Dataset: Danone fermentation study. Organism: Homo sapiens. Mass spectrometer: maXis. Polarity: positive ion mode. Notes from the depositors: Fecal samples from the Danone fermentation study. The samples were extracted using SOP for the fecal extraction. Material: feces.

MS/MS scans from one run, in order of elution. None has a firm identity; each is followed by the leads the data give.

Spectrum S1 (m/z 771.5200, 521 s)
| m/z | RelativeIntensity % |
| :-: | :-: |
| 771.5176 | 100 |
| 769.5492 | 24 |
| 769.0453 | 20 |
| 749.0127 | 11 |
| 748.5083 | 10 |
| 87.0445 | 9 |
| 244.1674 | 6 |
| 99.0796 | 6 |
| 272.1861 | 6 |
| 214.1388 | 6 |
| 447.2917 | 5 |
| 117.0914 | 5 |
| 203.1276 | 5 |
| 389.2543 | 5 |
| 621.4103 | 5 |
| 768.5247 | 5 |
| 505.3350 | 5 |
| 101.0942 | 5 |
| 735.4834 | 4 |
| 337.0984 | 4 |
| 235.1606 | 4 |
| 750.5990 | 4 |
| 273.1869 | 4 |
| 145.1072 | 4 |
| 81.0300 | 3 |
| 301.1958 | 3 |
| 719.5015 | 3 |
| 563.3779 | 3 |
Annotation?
Fragments with one fitting formula: 117.0914 C6H13O2+, 87.0445 C4H7O2+. No confident formula. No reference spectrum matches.

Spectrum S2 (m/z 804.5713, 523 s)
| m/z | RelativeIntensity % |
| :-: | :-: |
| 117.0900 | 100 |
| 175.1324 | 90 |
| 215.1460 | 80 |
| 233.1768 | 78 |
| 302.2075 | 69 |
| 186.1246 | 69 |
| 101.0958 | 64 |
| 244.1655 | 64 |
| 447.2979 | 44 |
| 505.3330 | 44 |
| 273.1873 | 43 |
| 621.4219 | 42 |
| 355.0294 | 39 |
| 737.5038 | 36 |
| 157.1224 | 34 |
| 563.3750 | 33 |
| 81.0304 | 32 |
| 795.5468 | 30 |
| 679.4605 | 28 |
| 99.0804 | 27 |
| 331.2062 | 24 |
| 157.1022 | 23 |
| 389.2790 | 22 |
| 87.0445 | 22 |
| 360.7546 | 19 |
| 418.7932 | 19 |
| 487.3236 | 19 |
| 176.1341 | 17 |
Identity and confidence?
Fragments with one fitting formula: 157.1224 C9H17O2+, 101.0958 C6H13O+, 99.0804 C6H11O+, 87.0445 C4H7O2+. No confident formula. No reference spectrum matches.

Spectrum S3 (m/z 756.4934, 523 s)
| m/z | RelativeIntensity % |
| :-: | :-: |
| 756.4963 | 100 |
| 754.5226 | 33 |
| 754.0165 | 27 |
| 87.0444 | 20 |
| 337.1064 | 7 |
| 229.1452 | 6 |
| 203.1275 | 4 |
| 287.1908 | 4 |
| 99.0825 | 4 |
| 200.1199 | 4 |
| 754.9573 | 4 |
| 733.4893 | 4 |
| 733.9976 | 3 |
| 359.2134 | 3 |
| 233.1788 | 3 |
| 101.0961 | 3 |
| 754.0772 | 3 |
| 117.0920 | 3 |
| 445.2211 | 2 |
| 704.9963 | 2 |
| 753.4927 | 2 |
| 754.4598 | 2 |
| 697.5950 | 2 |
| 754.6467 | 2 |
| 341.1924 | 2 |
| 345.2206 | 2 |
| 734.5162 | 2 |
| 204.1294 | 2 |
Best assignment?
Fragments with one fitting formula: 101.0961 C6H13O+, 87.0444 C4H7O2+. No confident formula. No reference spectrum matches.

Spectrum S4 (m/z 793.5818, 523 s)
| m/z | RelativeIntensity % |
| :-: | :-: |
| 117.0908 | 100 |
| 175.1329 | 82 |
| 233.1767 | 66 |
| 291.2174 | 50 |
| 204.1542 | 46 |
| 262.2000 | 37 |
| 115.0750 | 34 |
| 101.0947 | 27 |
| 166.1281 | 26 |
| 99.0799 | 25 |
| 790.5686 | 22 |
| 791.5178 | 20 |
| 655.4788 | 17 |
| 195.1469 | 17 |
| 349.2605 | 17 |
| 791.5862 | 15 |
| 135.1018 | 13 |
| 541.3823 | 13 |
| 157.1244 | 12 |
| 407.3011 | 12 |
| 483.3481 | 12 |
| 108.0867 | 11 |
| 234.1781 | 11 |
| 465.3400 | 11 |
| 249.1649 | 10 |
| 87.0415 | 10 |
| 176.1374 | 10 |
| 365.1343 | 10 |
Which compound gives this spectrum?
Fragments with one fitting formula: 135.1018 C6H15O3+, 117.0908 C6H13O2+, 115.0750 C6H11O2+. No confident formula. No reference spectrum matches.

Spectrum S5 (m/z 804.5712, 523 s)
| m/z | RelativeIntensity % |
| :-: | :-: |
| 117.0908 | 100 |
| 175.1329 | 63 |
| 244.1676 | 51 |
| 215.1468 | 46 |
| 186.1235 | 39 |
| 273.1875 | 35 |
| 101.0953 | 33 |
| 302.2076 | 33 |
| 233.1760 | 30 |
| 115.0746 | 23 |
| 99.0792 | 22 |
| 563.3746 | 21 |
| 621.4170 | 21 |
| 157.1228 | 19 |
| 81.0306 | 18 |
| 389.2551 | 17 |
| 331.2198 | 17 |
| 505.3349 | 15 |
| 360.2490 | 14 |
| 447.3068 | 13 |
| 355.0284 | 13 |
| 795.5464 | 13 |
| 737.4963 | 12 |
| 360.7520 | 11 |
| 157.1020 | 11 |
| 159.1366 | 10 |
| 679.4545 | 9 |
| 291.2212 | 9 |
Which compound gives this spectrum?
Fragments with one fitting formula: 117.0908 C6H13O2+. No confident formula. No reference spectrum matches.

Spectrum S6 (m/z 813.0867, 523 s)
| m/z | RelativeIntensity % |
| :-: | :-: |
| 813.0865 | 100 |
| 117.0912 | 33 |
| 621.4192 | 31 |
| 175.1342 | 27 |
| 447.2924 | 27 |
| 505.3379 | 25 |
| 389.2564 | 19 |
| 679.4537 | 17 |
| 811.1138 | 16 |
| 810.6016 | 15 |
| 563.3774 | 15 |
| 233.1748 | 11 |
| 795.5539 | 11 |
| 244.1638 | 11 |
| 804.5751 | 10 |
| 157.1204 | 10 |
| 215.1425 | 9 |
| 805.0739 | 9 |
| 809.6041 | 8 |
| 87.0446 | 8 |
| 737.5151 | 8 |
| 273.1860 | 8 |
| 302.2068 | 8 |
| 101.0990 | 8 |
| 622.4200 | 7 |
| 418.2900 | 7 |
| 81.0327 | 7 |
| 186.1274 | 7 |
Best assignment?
Fragments with one fitting formula: 117.0912 C6H13O2+, 87.0446 C4H7O2+. No confident formula. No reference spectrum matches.

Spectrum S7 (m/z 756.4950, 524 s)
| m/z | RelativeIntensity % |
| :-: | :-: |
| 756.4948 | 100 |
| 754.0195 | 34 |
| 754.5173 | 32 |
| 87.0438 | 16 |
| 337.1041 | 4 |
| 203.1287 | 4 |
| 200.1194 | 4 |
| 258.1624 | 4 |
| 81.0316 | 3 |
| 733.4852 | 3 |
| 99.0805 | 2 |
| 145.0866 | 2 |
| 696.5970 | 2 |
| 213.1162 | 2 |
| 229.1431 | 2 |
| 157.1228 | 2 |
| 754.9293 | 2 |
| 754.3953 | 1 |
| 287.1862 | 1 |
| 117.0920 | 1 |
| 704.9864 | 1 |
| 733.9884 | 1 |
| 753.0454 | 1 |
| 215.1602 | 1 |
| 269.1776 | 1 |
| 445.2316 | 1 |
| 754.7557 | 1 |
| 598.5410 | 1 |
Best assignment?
Fragments with one fitting formula: 99.0805 C6H11O+, 87.0438 C4H7O2+. No confident formula. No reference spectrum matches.

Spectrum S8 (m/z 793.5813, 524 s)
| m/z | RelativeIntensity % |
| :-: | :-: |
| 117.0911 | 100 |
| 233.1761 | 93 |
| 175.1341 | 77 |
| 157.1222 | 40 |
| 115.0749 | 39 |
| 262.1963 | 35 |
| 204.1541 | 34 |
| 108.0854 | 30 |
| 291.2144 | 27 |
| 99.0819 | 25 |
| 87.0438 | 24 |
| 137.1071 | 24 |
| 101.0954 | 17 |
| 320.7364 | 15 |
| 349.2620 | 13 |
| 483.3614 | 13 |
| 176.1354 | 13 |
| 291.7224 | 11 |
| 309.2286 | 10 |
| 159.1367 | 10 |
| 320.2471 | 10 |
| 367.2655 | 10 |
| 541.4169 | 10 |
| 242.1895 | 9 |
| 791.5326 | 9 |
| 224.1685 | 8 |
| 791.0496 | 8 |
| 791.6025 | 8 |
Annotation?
Fragments with one fitting formula: 157.1222 C9H17O2+, 137.1071 C8H13N2+, 117.0911 C6H13O2+, 87.0438 C4H7O2+. No confident formula. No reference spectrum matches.

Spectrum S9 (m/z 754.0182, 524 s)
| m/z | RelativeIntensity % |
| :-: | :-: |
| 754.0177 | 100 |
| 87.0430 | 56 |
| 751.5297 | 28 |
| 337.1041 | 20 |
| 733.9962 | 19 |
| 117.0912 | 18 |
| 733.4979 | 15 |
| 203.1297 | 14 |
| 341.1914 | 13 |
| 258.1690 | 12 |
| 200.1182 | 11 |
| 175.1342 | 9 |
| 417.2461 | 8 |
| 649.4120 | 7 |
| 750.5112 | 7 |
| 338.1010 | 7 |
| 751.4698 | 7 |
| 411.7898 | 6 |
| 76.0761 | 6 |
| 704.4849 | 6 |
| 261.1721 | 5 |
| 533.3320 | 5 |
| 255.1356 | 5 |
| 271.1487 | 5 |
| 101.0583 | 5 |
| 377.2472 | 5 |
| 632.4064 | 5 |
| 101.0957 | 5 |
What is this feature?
Fragments with one fitting formula: 117.0912 C6H13O2+, 101.0957 C6H13O+, 76.0761 C3H10NO+. No confident formula. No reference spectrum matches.

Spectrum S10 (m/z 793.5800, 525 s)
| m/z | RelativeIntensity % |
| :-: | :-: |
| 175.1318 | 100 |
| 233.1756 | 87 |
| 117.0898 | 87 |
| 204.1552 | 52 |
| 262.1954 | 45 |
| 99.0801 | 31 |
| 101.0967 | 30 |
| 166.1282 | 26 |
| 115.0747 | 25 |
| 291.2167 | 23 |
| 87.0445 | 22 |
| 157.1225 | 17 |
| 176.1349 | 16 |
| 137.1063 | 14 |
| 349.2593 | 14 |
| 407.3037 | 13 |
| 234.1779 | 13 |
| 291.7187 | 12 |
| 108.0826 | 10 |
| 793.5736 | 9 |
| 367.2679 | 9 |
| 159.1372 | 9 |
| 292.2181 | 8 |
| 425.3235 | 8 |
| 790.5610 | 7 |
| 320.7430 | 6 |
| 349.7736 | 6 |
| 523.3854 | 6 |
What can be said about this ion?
Fragments with one fitting formula: 157.1225 C9H17O2+, 137.1063 C8H13N2+, 99.0801 C6H11O+, 87.0445 C4H7O2+. No confident formula. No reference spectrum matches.

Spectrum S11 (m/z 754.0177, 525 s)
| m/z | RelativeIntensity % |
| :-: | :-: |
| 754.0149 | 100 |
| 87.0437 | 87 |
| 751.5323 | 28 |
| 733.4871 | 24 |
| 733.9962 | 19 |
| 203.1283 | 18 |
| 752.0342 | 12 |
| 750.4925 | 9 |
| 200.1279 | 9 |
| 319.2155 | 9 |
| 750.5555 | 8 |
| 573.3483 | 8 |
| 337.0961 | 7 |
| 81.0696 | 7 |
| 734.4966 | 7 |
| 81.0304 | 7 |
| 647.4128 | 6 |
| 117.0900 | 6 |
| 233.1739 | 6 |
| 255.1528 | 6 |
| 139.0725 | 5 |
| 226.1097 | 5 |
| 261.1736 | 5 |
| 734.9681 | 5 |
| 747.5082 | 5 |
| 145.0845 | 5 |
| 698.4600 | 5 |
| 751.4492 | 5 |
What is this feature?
Fragments with one fitting formula: 87.0437 C4H7O2+, 81.0696 C6H9+. No confident formula. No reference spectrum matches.

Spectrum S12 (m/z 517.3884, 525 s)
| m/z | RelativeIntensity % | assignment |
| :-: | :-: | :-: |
| 517.3850 | 100 | C30H54NaO5+ (precursor) |
| 233.1146 | 53 | C12H18NaO3+ |
| 515.3566 | 31 |  |
| 235.1317 | 17 | C14H19O3+ |
| 515.3179 | 10 |  |
| 234.1197 | 9 |  |
| 231.0988 | 4 | C12H16NaO3+ |
| 515.4093 | 3 |  |
| 89.0578 | 3 |  |
| 190.9021 | 3 |  |
| 236.1345 | 3 |  |
| 251.1343 | 3 |  |
| 101.0507 | 3 |  |
| 273.7665 | 3 |  |
| 304.9816 | 3 |  |
| 189.0885 | 3 | C10H14NaO2+ |
| 195.1340 | 2 |  |
| 515.4479 | 2 |  |
| 515.2187 | 2 |  |
| 264.9608 | 2 |  |
| 457.5575 | 2 |  |
| 81.0602 | 2 |  |
| 208.9138 | 2 |  |
| 95.0867 | 2 |  |
| 233.0413 | 2 |  |
| 147.1141 | 2 |  |
| 213.1394 | 2 |  |
| 511.3167 | 2 |  |
Annotation?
Ion C30H54NaO5+, likely [M+Na]+ of C30H54O5; structure open. A better scan would help confirm this. (p = 0.73)

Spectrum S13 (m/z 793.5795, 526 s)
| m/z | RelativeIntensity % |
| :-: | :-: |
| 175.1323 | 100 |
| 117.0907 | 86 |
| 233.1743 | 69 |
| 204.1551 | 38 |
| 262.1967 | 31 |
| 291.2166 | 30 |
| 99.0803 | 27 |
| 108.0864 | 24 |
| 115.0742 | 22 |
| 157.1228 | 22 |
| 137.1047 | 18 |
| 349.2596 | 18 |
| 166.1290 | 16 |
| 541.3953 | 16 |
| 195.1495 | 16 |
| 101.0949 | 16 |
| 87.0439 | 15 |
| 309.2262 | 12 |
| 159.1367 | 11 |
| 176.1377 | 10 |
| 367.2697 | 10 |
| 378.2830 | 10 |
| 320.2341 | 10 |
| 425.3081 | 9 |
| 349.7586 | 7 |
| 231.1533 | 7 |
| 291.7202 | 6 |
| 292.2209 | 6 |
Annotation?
Fragments with one fitting formula: 117.0907 C6H13O2+, 99.0803 C6H11O+, 87.0439 C4H7O2+. No confident formula. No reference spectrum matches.

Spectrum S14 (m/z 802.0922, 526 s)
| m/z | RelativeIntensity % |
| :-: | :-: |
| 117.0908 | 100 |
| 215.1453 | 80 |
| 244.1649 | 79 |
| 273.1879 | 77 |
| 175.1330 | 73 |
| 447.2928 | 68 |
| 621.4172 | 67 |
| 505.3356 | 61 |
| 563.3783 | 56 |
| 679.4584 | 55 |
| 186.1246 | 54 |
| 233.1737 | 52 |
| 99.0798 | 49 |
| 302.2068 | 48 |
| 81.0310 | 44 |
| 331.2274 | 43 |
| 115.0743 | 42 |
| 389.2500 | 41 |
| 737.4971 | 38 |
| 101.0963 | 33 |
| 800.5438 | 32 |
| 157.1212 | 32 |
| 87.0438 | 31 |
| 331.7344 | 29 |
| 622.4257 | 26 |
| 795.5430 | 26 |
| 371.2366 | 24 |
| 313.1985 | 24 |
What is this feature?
Fragments with one fitting formula: 117.0908 C6H13O2+, 101.0963 C6H13O+, 87.0438 C4H7O2+. No confident formula. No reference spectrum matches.

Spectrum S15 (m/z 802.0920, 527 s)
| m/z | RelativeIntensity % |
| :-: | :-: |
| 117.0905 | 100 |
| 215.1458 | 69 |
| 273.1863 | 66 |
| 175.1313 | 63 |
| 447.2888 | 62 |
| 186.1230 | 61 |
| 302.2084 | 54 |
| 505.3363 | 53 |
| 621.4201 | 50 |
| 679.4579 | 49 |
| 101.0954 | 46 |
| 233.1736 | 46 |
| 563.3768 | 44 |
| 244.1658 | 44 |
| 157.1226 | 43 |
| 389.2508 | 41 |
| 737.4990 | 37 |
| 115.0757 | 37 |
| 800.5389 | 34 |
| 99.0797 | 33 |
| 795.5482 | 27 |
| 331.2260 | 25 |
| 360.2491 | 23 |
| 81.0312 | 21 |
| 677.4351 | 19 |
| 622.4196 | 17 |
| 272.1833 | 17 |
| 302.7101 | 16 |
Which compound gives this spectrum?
Fragments with one fitting formula: 157.1226 C9H17O2+, 115.0757 C6H11O2+. No confident formula. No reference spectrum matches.

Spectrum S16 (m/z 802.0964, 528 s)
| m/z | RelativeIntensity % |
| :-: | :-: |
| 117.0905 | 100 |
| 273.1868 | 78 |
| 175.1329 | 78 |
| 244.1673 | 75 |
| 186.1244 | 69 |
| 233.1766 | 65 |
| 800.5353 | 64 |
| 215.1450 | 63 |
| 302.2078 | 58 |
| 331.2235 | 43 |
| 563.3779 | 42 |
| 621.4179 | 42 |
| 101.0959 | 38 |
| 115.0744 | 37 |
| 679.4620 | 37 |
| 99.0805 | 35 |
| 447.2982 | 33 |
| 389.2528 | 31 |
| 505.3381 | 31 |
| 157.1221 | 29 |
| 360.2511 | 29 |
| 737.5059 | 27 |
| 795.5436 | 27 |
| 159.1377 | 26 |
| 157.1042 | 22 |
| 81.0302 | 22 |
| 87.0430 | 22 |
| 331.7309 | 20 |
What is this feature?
Fragments with one fitting formula: 159.1377 C9H19O2+, 157.1221 C9H17O2+, 101.0959 C6H13O+, 99.0805 C6H11O+. No confident formula. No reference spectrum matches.

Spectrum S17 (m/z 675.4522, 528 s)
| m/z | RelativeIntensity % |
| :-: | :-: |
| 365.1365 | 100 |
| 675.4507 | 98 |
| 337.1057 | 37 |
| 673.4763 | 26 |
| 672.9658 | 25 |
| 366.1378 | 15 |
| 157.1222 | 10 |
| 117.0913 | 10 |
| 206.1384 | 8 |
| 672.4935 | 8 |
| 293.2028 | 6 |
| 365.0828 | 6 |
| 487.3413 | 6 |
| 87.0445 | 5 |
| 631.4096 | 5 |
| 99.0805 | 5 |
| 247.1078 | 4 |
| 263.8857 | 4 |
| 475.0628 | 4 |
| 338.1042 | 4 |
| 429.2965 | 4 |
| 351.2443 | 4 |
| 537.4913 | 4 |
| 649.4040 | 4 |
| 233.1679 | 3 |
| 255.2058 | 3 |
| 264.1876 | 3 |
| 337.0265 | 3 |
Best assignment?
Fragments with one fitting formula: 157.1222 C9H17O2+, 117.0913 C6H13O2+, 87.0445 C4H7O2+. No confident formula. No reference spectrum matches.

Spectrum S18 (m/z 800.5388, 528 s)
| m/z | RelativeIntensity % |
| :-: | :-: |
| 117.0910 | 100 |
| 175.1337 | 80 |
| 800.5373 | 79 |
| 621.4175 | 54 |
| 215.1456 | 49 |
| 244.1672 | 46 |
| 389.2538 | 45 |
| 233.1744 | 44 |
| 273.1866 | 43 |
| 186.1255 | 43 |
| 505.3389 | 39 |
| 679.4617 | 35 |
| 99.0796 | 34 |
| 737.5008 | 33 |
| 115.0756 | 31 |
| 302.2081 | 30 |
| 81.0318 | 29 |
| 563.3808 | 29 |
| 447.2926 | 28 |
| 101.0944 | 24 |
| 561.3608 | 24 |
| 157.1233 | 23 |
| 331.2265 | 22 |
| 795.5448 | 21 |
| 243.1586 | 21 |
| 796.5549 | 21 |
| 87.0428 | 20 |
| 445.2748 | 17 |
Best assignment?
Fragments with one fitting formula: 117.0910 C6H13O2+, 115.0756 C6H11O2+. No confident formula. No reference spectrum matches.

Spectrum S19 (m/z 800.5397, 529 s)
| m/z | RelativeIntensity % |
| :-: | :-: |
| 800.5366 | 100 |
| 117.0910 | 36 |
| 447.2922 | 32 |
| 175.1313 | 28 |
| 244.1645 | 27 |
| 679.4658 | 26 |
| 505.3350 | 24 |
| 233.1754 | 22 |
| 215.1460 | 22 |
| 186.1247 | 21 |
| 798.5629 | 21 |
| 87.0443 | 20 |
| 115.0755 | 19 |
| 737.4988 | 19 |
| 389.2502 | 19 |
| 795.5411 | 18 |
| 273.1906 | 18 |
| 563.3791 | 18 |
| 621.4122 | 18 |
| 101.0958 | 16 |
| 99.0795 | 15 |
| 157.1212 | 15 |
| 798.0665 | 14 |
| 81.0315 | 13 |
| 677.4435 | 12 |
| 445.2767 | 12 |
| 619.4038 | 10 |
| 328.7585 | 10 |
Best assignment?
Fragments with one fitting formula: 117.0910 C6H13O2+, 115.0755 C6H11O2+, 101.0958 C6H13O+, 87.0443 C4H7O2+. No confident formula. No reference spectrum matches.
